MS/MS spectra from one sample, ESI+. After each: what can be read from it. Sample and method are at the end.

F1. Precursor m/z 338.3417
tall (50-100%): 81.069 [C6H9+] / 83.085 [C6H11+] / 95.085 [C7H11+] / 97.101 [C7H13+] / 135.116 [C10H15+]
medium (10-50%): 86.060 [C4H8NO+] / 97.066 / 100.075 [C5H10NO+] / 111.081 [C7H11O+] / 111.116 [C8H15+] / 121.102 [C9H13+] / 139.113 [C9H15O+] / 149.134 / 338.340 [C22H44NO+ (precursor)]
Identity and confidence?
Likely formula C22H43NO ([M+H]+, ion C22H44NO+). (p = 0.96). Elutes at 386 s.

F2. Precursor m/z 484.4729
tall (50-100%): 200.200 [C12H26NO+] / 228.234 / 283.262 [C18H35O2+]
medium (10-50%): 97.065 [C6H9O+] / 102.096 / 158.962 / 184.894 / 256.266 / 284.272 / 311.296 [C20H39O2+] / 346.248 / 438.266 / 484.471 [C30H62NO3+ (precursor)]
short (0-10%): 230.250
What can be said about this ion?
Ion formula probably C30H62NO3+. (p = 0.79). Elutes at 399 s.

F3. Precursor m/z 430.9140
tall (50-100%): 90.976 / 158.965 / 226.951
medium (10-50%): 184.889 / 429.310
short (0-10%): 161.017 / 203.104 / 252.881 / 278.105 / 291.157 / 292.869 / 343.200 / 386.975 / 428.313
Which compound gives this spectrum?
Reads as inorganic or metal-containing ion. (p = 0.80). Elutes at 399 s.

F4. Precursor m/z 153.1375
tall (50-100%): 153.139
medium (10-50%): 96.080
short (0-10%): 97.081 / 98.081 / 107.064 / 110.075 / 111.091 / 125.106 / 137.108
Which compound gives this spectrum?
Ion formula probably C9H17N2+. Elutes at 401 s.

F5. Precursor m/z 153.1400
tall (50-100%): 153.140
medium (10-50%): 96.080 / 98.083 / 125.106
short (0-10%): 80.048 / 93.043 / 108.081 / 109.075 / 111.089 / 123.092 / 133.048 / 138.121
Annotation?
Fragments with one fitting formula: 123.092 C7H11N2+, 109.075 C6H9N2+, 108.081 C7H10N+. Elutes at 402 s.

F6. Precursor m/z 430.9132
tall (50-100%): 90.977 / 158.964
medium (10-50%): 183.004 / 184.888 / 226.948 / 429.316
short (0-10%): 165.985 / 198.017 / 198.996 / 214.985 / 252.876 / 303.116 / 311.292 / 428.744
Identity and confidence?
Reads as inorganic or metal-containing ion. (p = 0.80). Elutes at 406 s.

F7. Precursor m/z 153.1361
tall (50-100%): 153.139 [C9H17N2+ (precursor)]
medium (10-50%): 96.080 [C6H10N+ (C3H7N lost)] / 111.091 [C6H11N2+ (C3H6 lost)]
short (0-10%): 98.084 / 108.073 / 113.073 / 121.087 / 123.101 / 125.106 [C7H13N2+ (C2H4 lost)] / 151.097
What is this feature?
Ion formula probably C9H17N2+. (p = 0.72). Elutes at 407 s.

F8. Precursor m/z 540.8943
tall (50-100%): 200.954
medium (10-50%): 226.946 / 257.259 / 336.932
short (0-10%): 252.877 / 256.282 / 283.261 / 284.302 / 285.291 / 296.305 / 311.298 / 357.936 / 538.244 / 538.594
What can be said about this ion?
Reads as inorganic or metal-containing ion. This scan alone may not settle the call. (p = 0.75). Elutes at 408 s.

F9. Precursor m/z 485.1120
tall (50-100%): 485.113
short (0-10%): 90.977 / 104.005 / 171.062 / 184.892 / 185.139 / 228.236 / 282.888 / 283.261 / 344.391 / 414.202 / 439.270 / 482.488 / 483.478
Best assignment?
Ion formula probably C23H21F3N2NaO3S+. Another ion of the same compound would help confirm this. Elutes at 409 s.

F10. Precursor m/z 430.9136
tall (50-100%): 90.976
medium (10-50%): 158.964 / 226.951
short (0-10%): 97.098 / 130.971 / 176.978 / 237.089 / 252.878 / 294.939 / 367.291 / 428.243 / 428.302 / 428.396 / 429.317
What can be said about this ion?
Likely salt cluster ion: C6H6O12Na7+. (p = 0.84). Elutes at 413 s.

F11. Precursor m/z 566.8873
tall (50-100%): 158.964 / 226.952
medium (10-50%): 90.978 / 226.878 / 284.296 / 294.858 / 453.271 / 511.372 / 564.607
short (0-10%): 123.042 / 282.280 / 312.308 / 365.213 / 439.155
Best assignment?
Reads as inorganic or metal-containing ion. (p = 0.80). Elutes at 418 s.

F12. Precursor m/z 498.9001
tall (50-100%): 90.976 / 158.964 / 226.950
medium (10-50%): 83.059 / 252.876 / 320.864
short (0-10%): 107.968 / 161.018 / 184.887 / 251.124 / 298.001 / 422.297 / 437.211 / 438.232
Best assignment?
Reads as inorganic or metal-containing ion. (p = 0.80). Elutes at 420 s.

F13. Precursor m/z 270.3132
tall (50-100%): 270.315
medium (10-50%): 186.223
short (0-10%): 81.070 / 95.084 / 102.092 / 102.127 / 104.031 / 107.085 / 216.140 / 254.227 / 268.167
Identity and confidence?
Unknown. Elutes at 421 s.

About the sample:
Source given for the study: multiple bacteria species
Instrument: maXis
Material: bacterial culture
Method: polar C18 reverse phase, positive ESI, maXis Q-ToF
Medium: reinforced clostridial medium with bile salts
Strain: Coprobacillus sp. 8_2_54BFAA
Time: 72 h anaerobic incubation
Extract: methanol
Dataset: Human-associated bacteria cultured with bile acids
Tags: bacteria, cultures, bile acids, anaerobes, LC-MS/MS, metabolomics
